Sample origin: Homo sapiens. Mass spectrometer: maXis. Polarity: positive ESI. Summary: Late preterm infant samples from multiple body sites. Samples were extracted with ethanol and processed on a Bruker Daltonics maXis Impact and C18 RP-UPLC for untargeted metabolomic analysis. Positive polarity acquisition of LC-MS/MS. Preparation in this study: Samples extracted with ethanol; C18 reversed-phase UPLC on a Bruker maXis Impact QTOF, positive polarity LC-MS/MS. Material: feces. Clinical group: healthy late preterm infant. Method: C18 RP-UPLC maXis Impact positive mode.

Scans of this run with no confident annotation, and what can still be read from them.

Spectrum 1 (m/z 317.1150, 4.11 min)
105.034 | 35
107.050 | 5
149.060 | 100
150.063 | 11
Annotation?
C15H22ClO5+; most likely C15H21ClO5 as [M+H]+. No structure assigned. This scan alone may not settle the call.
Ranked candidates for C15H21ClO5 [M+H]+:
  2-[2-[2-(2-chloroethoxy)ethoxy]ethoxy]ethyl benzoate, O=C(OCCOCCOCCOCCCl)c1ccccc1 (in silico): 0.10
  not listed: 0.90

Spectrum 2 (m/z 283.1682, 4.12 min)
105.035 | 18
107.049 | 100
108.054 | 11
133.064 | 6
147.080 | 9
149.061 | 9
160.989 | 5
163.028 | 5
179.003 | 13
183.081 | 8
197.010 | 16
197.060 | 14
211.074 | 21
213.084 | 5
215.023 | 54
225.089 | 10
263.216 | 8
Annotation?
Fragment formulas: 211.074 C14H11O2+, 197.060 C13H9O2+, 107.049 C7H7O+, 105.035 C7H5O+. C19H23O2+; most likely C19H22O2 as [M+H]+. No structure assigned.

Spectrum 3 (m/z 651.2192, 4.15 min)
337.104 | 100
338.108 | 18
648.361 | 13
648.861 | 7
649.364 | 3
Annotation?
Best ion formula, uncertain: C36H36NaO10+.

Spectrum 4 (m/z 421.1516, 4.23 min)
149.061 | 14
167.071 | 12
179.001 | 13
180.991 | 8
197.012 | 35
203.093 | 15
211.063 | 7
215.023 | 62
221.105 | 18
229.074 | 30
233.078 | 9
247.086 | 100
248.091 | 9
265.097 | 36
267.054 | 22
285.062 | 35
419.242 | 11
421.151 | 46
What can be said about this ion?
Best ion formula, uncertain: C19H26NaO9+. This ion alone may not settle the call. Much of the strong signal is not assigned to this ion.

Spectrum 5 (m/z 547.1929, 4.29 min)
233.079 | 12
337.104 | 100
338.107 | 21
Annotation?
Tentative formulas, best first: C26H31N2O11+ (94% of fragment height).

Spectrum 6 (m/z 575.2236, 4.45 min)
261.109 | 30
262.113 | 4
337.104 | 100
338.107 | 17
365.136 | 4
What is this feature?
Best ion formula, uncertain: C31H36NaO9+.

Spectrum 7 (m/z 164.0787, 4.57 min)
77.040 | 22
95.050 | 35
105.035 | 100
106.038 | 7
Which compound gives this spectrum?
C10H11O2+; most likely C10H10O2 as [M+H]+. No structure assigned. The selected precursor is its M+1 isotope peak.

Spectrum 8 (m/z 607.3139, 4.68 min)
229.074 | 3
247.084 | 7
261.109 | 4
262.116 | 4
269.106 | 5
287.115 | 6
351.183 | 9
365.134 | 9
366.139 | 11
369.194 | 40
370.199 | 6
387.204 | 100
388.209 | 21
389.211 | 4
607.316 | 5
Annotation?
C33H43N4O7+; most likely C33H42N4O7 as [M+H]+. No structure assigned. This scan alone may not settle the call.

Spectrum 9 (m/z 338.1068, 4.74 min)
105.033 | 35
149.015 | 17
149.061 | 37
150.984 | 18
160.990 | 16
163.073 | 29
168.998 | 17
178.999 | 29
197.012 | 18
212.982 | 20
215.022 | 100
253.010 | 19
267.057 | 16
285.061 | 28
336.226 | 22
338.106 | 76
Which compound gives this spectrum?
Best ion formula, uncertain: C18H18NaO5+. The selected precursor is its M+1 isotope peak.

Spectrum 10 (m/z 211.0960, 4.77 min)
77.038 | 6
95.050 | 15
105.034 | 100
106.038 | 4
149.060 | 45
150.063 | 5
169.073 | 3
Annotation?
Likely 2-(2-Hydroxyethoxy)ethyl benzoate, O=C(OCCOCCO)c1ccccc1 (C11H14O4, [M+H]+).
Ranked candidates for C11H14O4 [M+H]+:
  2-(2-Hydroxyethoxy)ethyl benzoate, O=C(OCCOCCO)c1ccccc1: 0.74
  not listed: 0.26

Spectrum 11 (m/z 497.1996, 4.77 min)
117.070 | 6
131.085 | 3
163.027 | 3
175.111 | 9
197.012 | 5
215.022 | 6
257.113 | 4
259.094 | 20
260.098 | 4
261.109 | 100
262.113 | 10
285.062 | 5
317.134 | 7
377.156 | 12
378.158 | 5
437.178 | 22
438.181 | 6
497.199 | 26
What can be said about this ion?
C22H34NaO11+; most likely C22H34O11 as [M+Na]+. No structure assigned. This scan alone may not settle the call.

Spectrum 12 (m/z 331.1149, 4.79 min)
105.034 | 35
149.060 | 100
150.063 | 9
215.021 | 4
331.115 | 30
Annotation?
Fragment formulas: 149.060 C9H9O2+, 105.034 C7H5O+. C16H20NaO6+; most likely C16H20O6 as [M+Na]+. No structure assigned.
Ranked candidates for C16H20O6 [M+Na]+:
  2-[2-(2-prop-2-enoyloxyethoxy)ethoxy]ethyl benzoate, C=CC(=O)OCCOCCOCCOC(=O)c1ccccc1: 0.09
  CCOC(=O)CC1(C2(c3ccccc3)OCCO2)OCCO1: 0.08
  not listed: 0.83

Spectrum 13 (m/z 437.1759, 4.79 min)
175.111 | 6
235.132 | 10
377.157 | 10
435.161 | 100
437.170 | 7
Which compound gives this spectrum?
C20H30NaO9+; most likely C20H30O9 as [M+Na]+. No structure assigned.

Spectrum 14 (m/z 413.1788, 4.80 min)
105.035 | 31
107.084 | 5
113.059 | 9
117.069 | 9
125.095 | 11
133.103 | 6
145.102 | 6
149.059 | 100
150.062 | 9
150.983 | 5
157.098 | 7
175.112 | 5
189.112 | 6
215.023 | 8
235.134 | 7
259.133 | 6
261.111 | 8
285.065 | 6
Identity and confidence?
Fragments: 261.111 C15H17O4+, 149.059 C9H9O2+, 125.095 C8H13O+, 117.069 C9H9+, 113.059 C6H9O2+, 105.035 C7H5O+. Best ion formula, uncertain: C20H29O9+.

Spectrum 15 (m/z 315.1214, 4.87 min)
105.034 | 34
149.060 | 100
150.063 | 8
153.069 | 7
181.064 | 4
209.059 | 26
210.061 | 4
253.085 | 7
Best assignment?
Main product ions: 149.060 C9H9O2+, 105.034 C7H5O+. Tentatively Diethylene glycol dibenzoate, O=C(OCCOCCOC(=O)c1ccccc1)c1ccccc1 (C18H18O5, [M+H]+). Likely class: Benzene and substituted derivatives.
Ranked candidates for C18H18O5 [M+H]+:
  Diethylene glycol dibenzoate, O=C(OCCOCCOC(=O)c1ccccc1)c1ccccc1: 0.52
  O=C(OCCOCCO)c1ccc(C(=O)c2ccccc2)cc1 (in silico): 0.08
  not listed: 0.40

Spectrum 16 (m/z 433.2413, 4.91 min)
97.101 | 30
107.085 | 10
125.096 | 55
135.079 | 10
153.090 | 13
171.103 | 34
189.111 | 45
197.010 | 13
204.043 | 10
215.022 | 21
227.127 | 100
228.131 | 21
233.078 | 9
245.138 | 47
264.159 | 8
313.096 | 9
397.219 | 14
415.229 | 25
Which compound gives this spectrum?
Best ion formula, uncertain: C21H37O9+.

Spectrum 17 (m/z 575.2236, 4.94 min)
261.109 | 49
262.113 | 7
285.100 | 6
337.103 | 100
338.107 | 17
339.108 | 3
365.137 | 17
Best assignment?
Main product ions: 337.103 C18H18NaO5+, 285.100 C13H17O7+, 261.109 C13H18NaO4+. Best ion formula, uncertain: C31H36NaO9+.

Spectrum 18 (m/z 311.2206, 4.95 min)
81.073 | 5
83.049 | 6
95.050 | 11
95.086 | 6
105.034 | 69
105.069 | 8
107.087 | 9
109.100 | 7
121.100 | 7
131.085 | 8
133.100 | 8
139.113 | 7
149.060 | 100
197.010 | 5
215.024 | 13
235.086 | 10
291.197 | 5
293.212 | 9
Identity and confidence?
Fragment formulas: 149.060 C9H9O2+, 105.034 C7H5O+. C18H31O4+; most likely C18H30O4 as [M+H]+. No structure assigned.

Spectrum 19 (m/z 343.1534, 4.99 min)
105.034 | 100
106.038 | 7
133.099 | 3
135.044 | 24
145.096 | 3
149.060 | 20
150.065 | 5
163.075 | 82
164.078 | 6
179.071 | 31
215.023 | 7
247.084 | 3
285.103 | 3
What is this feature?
Fragment formulas: 163.075 C10H11O2+, 105.034 C7H5O+. C20H23O5+; most likely C20H22O5 as [M+H]+. No structure assigned.
Ranked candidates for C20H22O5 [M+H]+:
  Di(propylene glycol) dibenzoate, CC(COCC(C)OC(=O)c1ccccc1)OC(=O)c1ccccc1: 0.30
  2-(2-benzoyloxypropoxy)propyl benzoate, CC(COC(=O)c1ccccc1)OCC(C)OC(=O)c1ccccc1: 0.16
  3-(3-benzoyloxypropoxy)propyl benzoate, O=C(OCCCOCCCOC(=O)c1ccccc1)c1ccccc1: 0.12
  2-(1-benzoyloxypropan-2-yloxy)propyl benzoate, CC(COC(=O)c1ccccc1)OC(C)COC(=O)c1ccccc1: 0.08
  not listed: 0.34

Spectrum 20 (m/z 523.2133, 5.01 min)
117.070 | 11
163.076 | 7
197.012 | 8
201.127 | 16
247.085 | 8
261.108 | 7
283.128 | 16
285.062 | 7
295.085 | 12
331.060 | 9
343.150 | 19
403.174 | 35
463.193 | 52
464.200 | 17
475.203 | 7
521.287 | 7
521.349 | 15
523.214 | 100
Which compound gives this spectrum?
Best ion formula, uncertain: C24H36NaO11+. This scan alone may not settle the call.

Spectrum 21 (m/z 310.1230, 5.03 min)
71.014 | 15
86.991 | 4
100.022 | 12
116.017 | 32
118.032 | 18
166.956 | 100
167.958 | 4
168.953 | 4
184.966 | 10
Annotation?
Assigned ions: 166.956 C3H4O4PS+, 118.032 C4H8NOS+, 116.017 C4H6NOS+, 100.022 C4H6NS+. Best ion formula, uncertain: C12H25NO4PS+.
Ranked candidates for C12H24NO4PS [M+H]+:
  CCCCOP(=O)(OCCCC)SC=CC(=O)NC (in silico): 0.13
  not listed: 0.87

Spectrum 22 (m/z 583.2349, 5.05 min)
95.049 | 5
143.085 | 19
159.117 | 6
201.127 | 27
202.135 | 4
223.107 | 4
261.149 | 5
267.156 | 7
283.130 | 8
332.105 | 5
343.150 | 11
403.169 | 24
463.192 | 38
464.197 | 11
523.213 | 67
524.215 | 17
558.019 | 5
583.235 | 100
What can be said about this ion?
Peaks explained: 403.169 C20H28NaO7+, 343.150 C18H24NaO5+, 283.130 C16H20NaO3+, 159.117 C12H15+, 143.085 C11H11+, 95.049 C6H7O+. Best ion formula, uncertain: C26H40NaO13+.

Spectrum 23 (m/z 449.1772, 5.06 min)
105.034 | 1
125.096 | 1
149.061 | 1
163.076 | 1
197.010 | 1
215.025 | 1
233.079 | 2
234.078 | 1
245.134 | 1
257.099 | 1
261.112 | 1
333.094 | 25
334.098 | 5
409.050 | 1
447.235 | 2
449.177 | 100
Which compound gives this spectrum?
Best ion formula, uncertain: C21H30NaO9+. This scan alone may not settle the call.

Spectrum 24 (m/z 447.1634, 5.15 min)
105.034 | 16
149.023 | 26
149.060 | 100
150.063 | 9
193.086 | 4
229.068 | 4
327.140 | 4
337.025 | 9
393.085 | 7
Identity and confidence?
Fragment formulas: 149.060 C9H9O2+, 149.023 C8H5O3+, 105.034 C7H5O+. Best ion formula, uncertain: C23H27O9+.
Ranked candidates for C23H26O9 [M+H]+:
  O=C(OCCOCCOCCOCCOC(=O)c1ccccc1C(=O)O)c1ccccc1 (in silico): 0.13
  O=C(OCCOCCOC(=O)c1ccccc1C(=O)OCCOCCO)c1ccccc1 (in silico): 0.06
  not listed: 0.81

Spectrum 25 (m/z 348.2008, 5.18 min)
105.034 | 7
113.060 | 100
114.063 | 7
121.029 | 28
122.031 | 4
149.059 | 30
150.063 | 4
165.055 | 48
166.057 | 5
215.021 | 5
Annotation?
Main product ions: 165.055 C9H9O3+, 149.059 C9H9O2+, 121.029 C7H5O2+, 113.060 C6H9O2+, 105.034 C7H5O+. Likely Tetraethylene glycol dimethacrylate, C=C(C)C(=O)OCCOCCOCCOCCOC(=O)C(=C)C (C16H26O7, [M+NH4]+).
Ranked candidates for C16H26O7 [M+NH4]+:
  Tetraethylene glycol dimethacrylate, C=C(C)C(=O)OCCOCCOCCOCCOC(=O)C(=C)C: 0.76
  not listed: 0.24
